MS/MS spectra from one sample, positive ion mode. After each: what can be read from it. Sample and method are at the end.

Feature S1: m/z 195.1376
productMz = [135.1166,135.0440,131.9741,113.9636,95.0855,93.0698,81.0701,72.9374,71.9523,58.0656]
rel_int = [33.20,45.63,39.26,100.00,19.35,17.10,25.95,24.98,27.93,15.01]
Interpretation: Mass differences fit C2H4O2 to 135.1166. Fragment formulas: 135.1166 C10H15+, 81.0701 C6H9+. C12H19O2+; most likely C12H18O2 as [M+H]+. No structure assigned. Much of the strong signal is not assigned to this ion. tR 4.4 min.

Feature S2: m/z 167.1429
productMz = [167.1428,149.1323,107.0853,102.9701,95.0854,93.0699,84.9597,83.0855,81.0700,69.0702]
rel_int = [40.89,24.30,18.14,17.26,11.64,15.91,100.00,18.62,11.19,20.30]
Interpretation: Mass differences fit H2O to 149.1323. Fragment formulas: 149.1323 C11H17+, 69.0702 C5H9+. Composition C11H19O+; not identified further. (p = 1.00). tR 4.4 min.

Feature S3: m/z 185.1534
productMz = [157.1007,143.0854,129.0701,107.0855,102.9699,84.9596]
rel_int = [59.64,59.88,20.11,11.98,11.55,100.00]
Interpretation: Composition C11H21O2+; not identified further. This scan alone may not settle the call. tR 4.4 min.

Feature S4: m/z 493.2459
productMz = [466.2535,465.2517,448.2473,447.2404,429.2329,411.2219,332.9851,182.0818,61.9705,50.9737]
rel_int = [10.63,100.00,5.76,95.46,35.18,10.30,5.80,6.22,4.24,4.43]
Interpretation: Mass differences fit CO to 465.2517, CH2O2 to 447.2404. No confident formula. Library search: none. tR 4.5 min.

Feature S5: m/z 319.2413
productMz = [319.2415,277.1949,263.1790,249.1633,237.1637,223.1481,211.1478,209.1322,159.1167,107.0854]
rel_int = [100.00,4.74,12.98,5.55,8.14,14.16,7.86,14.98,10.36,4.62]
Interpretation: Mass differences fit C3H6 to 277.1949, C4H8 to 263.1790. Fragment formulas: 223.1481 C17H19+, 209.1322 C16H17+. Ion formula probably C24H31+. (p = 0.77). tR 4.5 min.

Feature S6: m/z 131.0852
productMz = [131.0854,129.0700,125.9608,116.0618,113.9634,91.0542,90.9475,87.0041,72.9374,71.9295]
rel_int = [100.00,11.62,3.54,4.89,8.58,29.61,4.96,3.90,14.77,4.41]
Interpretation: Composition C10H11+; not identified further. tR 4.6 min.

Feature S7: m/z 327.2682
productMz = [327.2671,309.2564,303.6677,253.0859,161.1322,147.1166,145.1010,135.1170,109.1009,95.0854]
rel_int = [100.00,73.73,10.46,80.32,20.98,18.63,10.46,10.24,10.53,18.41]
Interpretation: Fragment formulas: 309.2564 C23H33+, 161.1322 C12H17+, 147.1166 C11H15+, 145.1010 C11H13+, 109.1009 C8H13+, 95.0854 C7H11+. Ion formula probably C23H35O+. (p = 0.78). tR 4.6 min.
Possible structures (probability): 0.10 C#CC(C)C1CCC2C3CC=C4CC(O)CCC4(C)C3CCC12C as [M+H]+; 0.04 C=C1C=CCC23CCC4C(CCC5CC(O)CCC54C)C2CCC13 as [M+H]+; 0.03 C=C=CC(O)C1CCC2C3CCC4CC(O)CCC4(C)C3CCC12C as [M+H-H2O]+; 0.83 none of these

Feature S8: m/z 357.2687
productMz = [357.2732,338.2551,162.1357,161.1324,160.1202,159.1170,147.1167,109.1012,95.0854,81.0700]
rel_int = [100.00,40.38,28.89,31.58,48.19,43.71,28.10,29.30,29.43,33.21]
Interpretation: By mass alone: 147.1167 C11H15+, 109.1012 C8H13+, 95.0854 C7H11+, 81.0700 C6H9+. No confident formula. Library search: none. tR 4.6 min.

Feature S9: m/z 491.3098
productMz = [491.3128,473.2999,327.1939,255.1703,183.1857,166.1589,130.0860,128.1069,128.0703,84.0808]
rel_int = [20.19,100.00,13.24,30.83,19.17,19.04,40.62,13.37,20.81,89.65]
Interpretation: Mass differences fit H2O to 473.2999. Fragments: 473.2999 C27H41N2O5+, 255.1703 C13H23N2O3+, 130.0860 C6H12NO2+, 84.0808 C5H10N+. Ion formula probably C27H43N2O6+. (p = 0.77). tR 4.6 min.

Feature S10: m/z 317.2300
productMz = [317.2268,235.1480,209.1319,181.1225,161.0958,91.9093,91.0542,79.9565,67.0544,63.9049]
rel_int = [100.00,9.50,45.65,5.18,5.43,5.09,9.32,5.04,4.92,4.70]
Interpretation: By mass alone: 91.0542 C7H7+, 67.0544 C5H7+. No confident formula. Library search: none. tR 4.6 min.

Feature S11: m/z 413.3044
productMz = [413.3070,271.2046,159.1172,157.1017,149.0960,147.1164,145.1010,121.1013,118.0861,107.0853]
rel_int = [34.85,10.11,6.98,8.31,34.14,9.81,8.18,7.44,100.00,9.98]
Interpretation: Composition C27H41O3+; not identified further. This scan alone may not settle the call. tR 4.7 min.

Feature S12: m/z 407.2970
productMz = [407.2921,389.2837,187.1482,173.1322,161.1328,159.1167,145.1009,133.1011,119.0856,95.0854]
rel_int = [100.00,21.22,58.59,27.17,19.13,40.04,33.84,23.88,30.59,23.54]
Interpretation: By mass alone: 173.1322 C13H17+, 159.1167 C12H15+, 145.1009 C11H13+, 133.1011 C10H13+, 119.0856 C9H11+. No confident formula. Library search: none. tR 4.7 min.

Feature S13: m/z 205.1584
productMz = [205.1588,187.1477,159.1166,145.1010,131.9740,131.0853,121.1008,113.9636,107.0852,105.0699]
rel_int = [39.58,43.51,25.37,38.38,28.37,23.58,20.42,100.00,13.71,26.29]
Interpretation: Mass differences fit H2O to 187.1477, C2H6O to 159.1166. Peaks explained: 187.1477 C14H19+, 145.1010 C11H13+. Composition C14H21O+; not identified further. (p = 0.99). tR 4.7 min.
Possible structures for C14H20O [M+H]+ (probability): 0.12 2-Benzylidene-1-heptanol, CCCCCC(=Cc1ccccc1)CO; 0.88 none of these

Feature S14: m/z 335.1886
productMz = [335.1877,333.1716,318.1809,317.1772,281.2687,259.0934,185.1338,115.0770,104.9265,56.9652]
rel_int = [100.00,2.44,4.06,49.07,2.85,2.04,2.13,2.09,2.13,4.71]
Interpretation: Mass differences fit H2O to 317.1772. Ion formula probably C19H28ClN2O+. This scan alone may not settle the call. (p = 0.82). tR 4.8 min.

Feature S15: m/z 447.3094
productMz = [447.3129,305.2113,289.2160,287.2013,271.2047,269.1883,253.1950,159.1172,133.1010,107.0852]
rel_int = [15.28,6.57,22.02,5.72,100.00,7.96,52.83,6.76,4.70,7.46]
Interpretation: Main product ions: 305.2113 C19H29O3+, 289.2160 C19H29O2+, 271.2047 C19H27O+, 253.1950 C19H25+, 159.1172 C12H15+, 107.0852 C8H11+. C27H43O5+; most likely C27H42O5 as [M+H]+. No structure assigned. Likely class: Steroids and steroid derivatives. (p = 0.85). tR 4.8 min.

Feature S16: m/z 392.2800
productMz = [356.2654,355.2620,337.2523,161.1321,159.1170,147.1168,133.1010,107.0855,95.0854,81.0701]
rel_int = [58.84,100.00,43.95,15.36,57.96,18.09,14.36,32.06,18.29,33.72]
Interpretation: Assigned ions: 159.1170 C12H15+, 107.0855 C8H11+, 81.0701 C6H9+. Composition C23H38NO4+; not identified further. Likely class: Steroids and steroid derivatives. (p = 0.96). tR 4.8 min.

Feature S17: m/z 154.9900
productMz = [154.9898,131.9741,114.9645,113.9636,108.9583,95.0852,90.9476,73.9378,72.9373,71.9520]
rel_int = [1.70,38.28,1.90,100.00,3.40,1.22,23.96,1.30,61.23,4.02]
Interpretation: Likely inorganic or metal-containing ion. (p = 0.80). tR 4.8 min.

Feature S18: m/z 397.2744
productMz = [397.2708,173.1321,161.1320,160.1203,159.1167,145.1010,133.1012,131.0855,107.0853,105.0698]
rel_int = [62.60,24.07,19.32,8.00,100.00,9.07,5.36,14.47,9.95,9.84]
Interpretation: Tentative formulas, best first: C26H37O3+ (95% of fragment height). If C26H37O3+: fragment formulas: 173.1321 C13H17+, 161.1320 C12H17+, 159.1167 C12H15+, 131.0855 C10H11+. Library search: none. tR 4.8 min.

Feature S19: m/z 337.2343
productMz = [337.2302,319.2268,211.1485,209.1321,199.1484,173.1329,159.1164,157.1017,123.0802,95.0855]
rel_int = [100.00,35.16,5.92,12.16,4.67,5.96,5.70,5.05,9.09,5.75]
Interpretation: By mass alone: 123.0802 C8H11O+, 95.0855 C7H11+. No confident formula. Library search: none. tR 4.8 min.

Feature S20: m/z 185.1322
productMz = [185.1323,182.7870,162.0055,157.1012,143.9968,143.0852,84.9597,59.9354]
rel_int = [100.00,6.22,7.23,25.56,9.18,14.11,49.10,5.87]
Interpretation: Mass differences fit C2H4 to 157.1012, C3H6 to 143.0852. Fragments: 157.1012 C12H13+, 143.0852 C11H11+. Ion formula probably C14H17+. tR 4.9 min.

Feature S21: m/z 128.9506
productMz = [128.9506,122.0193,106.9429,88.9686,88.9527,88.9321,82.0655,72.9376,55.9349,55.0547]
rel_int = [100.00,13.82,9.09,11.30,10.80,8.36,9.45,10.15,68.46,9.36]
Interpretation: Likely inorganic or metal-containing ion. (p = 0.80). tR 4.9 min.

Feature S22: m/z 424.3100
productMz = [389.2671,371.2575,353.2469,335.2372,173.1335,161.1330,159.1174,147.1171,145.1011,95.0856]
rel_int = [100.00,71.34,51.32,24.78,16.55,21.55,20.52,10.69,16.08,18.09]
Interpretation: By mass alone: 161.1330 C12H17+, 159.1174 C12H15+, 147.1171 C11H15+, 145.1011 C11H13+, 95.0856 C7H11+. No confident formula. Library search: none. tR 4.9 min.

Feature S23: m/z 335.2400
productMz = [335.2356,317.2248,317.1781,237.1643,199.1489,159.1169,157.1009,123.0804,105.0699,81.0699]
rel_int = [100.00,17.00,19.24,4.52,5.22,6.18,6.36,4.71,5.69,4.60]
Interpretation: By mass alone: 159.1169 C12H15+, 123.0804 C8H11O+, 105.0699 C8H9+, 81.0699 C6H9+. No confident formula. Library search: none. tR 4.9 min.

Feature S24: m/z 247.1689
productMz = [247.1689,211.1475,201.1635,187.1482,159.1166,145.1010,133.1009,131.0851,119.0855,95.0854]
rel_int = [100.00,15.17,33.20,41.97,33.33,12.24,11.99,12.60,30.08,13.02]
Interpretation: Mass differences fit 2 H2O to 211.1475, CH2O2 to 201.1635, C2H4O2 to 187.1482. Composition C16H23O2+; not identified further. This scan alone may not settle the call. (p = 0.98). tR 4.9 min.

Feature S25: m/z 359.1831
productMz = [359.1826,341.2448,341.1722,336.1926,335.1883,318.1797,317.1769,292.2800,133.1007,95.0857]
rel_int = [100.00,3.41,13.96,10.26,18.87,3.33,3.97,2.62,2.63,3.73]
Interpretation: Mass differences fit H2O to 341.1722. Peaks explained: 341.1722 C19H26NaO4+, 133.1007 C10H13+, 95.0857 C7H11+. Ion formula probably C19H28NaO5+. tR 4.9 min.

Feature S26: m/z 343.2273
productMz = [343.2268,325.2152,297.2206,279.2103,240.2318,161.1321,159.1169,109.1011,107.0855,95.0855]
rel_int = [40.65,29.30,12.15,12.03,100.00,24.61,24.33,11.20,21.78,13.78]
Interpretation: Peaks explained: 325.2152 C22H29O2+, 161.1321 C12H17+, 159.1169 C12H15+. Ion formula probably C22H31O3+. (p = 0.83). tR 5.0 min.

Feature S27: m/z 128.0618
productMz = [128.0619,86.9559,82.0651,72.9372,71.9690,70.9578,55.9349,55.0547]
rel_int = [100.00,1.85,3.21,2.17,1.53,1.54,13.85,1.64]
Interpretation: Likely inorganic or metal-containing ion. This scan alone may not settle the call. (p = 0.78). tR 5.0 min.

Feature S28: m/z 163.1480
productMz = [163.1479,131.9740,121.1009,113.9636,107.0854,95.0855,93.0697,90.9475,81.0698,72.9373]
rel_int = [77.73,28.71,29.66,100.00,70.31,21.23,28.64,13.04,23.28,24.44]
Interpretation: Mass differences fit C3H6 to 121.1009, C4H8 to 107.0854, C5H8 to 95.0855. Fragments: 121.1009 C9H13+, 107.0854 C8H11+, 95.0855 C7H11+, 93.0697 C7H9+, 81.0698 C6H9+. Composition C12H19+; not identified further. (p = 0.99). tR 5.0 min.

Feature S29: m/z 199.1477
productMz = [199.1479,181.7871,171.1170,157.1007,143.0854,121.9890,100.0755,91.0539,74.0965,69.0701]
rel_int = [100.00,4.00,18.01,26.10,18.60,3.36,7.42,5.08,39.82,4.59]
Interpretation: Mass differences fit C2H4 to 171.1170, C3H6 to 157.1007, C4H8 to 143.0854. Fragment formulas: 171.1170 C13H15+, 157.1007 C12H13+, 143.0854 C11H11+, 91.0539 C7H7+. Composition C15H19+; not identified further. (p = 1.00). tR 5.0 min.

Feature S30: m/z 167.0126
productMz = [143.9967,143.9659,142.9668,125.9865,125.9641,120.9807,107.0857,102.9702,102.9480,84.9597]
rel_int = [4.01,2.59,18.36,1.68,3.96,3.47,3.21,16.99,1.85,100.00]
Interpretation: Likely inorganic or metal-containing ion. (p = 0.80). tR 5.0 min.

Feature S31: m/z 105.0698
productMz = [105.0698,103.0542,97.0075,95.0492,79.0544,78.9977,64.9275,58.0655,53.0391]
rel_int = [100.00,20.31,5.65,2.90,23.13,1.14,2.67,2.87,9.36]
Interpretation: Assigned ions: 79.0544 C6H7+, 53.0391 C4H5+. Composition C8H9+; not identified further. tR 5.0 min.

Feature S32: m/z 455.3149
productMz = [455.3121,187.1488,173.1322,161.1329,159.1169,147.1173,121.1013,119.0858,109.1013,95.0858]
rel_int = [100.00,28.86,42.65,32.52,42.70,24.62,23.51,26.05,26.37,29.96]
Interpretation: By mass alone: 173.1322 C13H17+, 161.1329 C12H17+, 159.1169 C12H15+, 109.1013 C8H13+, 95.0858 C7H11+. No confident formula. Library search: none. tR 5.1 min.

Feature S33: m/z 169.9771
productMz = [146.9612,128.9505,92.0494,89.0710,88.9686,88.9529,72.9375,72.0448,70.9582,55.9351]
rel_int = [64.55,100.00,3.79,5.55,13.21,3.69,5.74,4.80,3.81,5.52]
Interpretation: Likely inorganic or metal-containing ion. (p = 0.80). tR 5.1 min.

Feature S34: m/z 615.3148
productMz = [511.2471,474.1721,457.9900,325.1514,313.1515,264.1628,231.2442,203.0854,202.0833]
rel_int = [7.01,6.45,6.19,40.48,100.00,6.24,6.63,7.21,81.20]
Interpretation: Likely Urobilinogen, CCC1=C(C)C(Cc2[nH]c(Cc3[nH]c(CC4NC(=O)C(C)=C4CC)c(C)c3CCC(=O)O)c(CCC(=O)O)c2C)NC1=O (C33H44N4O6, [M+Na]+). Likely class: Tetrapyrroles and derivatives. (p = 0.72). tR 5.1 min.
Possible structures for C33H44N4O6 [M+Na]+ (probability): 0.72 Urobilinogen, CCC1=C(C)C(Cc2[nH]c(Cc3[nH]c(CC4NC(=O)C(C)=C4CC)c(C)c3CCC(=O)O)c(CCC(=O)O)c2C)NC1=O; 0.08 CCC1=C(C)C(Cc2[nH]c(Cc3[nH]c(CC4NC(=O)C(CC)=C4C)c(C)c3CCC(=O)O)c(CCC(=O)O)c2C)NC1=O; 0.20 none of these

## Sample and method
Organism or sample type: Mus musculus
Mass spectrometer: Q Exactive
Study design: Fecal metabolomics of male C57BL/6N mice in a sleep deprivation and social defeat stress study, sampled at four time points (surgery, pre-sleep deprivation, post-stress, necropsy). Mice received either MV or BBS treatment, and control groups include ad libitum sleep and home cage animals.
Run details: sleep: ad libitum; time: necropsy; latitude and longitude as deposited: 42.06 N, 87.67 W; extract: methanol-water (1:1); strain: C57BL/6N; material: stool; treatment: BBS (control); method: C18 reverse phase, positive mode, Q Exactive
Dataset: ONR Primary - Stool
